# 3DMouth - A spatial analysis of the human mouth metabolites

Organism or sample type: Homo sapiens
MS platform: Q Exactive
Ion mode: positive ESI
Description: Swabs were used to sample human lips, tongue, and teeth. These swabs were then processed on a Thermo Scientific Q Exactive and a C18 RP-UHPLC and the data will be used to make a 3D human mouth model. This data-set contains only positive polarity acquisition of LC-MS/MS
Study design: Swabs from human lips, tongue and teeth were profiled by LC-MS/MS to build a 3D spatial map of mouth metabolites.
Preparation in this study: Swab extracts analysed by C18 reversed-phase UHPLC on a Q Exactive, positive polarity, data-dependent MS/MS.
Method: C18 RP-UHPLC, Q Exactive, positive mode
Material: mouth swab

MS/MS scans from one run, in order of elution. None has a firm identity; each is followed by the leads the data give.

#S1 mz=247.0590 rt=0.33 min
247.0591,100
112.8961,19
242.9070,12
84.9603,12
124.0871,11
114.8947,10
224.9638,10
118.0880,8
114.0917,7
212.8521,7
By mass alone: 124.0871 C6H10N3+, 114.0917 C6H12NO+. No formula scored well. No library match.

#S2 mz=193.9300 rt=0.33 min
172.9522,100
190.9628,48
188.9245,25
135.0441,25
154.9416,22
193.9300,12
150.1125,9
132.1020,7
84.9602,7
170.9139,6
Reads as inorganic or metal-containing ion.

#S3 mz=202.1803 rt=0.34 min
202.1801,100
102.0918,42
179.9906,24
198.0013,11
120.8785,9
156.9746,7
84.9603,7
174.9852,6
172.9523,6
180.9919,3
[M+H]+ of C11H23NO2; a weak lead is 4-Hydroxy-1-(2-hydroxyethyl)-2,2,6,6-tetramethylpiperidine, CC1(C)CC(O)CC(C)(C)N1CCO or something close to it.
